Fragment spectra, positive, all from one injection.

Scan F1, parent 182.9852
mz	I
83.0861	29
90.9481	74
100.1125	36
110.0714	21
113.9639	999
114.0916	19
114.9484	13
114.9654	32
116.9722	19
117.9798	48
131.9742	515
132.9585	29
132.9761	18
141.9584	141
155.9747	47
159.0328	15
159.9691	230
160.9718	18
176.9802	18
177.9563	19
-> Reads as inorganic or metal-containing ion. Elutes at 84 s.

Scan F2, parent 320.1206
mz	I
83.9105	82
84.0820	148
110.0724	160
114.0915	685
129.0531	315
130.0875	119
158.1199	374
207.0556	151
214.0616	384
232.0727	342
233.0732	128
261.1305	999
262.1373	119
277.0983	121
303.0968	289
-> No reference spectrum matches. No formula scored well. Mass differences fit NH3 to 303.0968. Low-mass fragments fit 84.0820 C5H10N+. Elutes at 96 s.

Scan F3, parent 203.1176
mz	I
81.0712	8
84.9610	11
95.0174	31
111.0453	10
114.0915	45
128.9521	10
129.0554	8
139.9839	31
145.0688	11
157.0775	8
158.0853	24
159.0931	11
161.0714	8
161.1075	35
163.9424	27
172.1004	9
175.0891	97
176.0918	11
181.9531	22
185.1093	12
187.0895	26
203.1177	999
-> Ion formula C12H15N2O+; adduct and structure open. This scan alone may not settle the call. Elutes at 91 s.
Peak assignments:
- 81.0712 C6H9+
- 114.0915 C6H12NO+ (loss of C6H3N)
- 157.0775 C10H9N2+ (loss of C2H6O)
- 159.0931 C10H11N2+ (loss of C2H4O)
- 161.0714 C9H9N2O+ (loss of C3H6)
- 161.1075 C10H13N2+ (loss of C2H2O)
- 175.0891 C10H11N2O+ (loss of C2H4)
- 185.1093 C12H13N2+ (loss of H2O)
- 203.1177 C12H15N2O+ (precursor)

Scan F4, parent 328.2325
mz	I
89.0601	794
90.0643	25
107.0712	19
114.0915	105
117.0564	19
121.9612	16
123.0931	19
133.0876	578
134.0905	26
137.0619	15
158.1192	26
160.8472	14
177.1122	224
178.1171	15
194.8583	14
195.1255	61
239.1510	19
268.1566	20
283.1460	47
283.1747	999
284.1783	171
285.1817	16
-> [M+NH4]+ of C14H30O7; best candidate, uncertain: CCOCCOCCOCCOCCOCCOCCO. Elutes at 92 s.
Peak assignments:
- 89.0601 C4H9O2+
- 133.0876 C6H13O3+
- 177.1122 C8H17O4+
- 283.1747 C12H27O7+ (loss of C2H7N)
Possible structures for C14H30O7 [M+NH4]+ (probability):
- CCOCCOCCOCCOCCOCCOCCO, p=0.62
- none of these, p=0.38

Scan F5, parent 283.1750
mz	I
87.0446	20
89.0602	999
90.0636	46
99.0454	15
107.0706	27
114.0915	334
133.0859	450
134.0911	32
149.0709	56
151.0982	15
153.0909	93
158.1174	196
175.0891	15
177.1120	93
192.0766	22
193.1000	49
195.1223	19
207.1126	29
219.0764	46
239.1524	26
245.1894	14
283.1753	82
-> Likely Hexaethylene glycol, OCCOCCOCCOCCOCCOCCO (C12H26O7, [M+H]+). Elutes at 94 s.
Peak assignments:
- 89.0602 C4H9O2+ (piece *CCOCCO)
- 133.0859 C6H13O3+ (piece *CCOCCOCCO)
- 153.0909 C9H13O2+
- 177.1120 C8H17O4+ (piece *CCOCCOCCOCCO)
- 283.1753 C12H27O7+ (precursor)
Possible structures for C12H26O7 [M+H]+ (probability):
- Hexaethylene glycol, OCCOCCOCCOCCOCCOCCO, p=0.88
- none of these, p=0.12

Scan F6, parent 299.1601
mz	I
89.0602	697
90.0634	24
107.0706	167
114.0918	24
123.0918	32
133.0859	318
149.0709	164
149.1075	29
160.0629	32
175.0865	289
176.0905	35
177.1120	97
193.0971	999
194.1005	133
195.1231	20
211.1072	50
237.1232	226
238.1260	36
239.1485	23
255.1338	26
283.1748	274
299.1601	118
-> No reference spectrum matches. Formula candidates: C14H23N2O5+ (score 0.23, explains 78%). Low-mass fragments fit 89.0602 C4H9O2+. Commonly read as 89.0602 (polyethylene glycol unit), though other structures fit. Elutes at 87 s.

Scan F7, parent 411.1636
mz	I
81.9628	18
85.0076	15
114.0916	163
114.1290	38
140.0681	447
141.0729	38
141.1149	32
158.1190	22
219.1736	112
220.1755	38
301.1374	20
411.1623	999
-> Ion formula C18H28NaO9+; adduct and structure open. This ion alone may not settle the call. Elutes at 92 s.

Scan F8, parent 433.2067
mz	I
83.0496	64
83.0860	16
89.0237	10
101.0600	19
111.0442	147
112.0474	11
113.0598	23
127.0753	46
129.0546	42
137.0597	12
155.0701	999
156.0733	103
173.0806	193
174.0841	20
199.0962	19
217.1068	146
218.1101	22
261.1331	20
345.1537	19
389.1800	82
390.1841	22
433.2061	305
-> [M+H]+ of C20H32O10; best candidate, uncertain: 1,4,7,14,17,20-hexaoxacyclohexacosane-8,13,21,26-tetrone, O=C1CCCCC(=O)OCCOCCOC(=O)CCCCC(=O)OCCOCCO1. Likely class: Carboxylic acids and derivatives. Elutes at 82 s.
Peak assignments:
- 83.0496 C5H7O+
- 111.0442 C6H7O2+
- 127.0753 C7H11O2+
- 129.0546 C6H9O3+
- 217.1068 C10H17O5+
- 389.1800 C18H29O9+ (loss of C2H4O)
- 433.2061 C20H33O10+ (precursor)
Possible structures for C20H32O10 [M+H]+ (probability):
- 1,4,7,14,17,20-hexaoxacyclohexacosane-8,13,21,26-tetrone, O=C1CCCCC(=O)OCCOCCOC(=O)CCCCC(=O)OCCOCCO1, p=0.67
- none of these, p=0.33

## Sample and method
Sample origin: Homo sapiens
Acquired on: Q Exactive
Preparation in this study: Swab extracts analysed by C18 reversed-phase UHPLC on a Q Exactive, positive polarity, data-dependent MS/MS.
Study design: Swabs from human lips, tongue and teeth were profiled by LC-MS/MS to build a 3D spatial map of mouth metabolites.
Material: mouth swab
Method: C18 RP-UHPLC, Q Exactive, positive mode
Title: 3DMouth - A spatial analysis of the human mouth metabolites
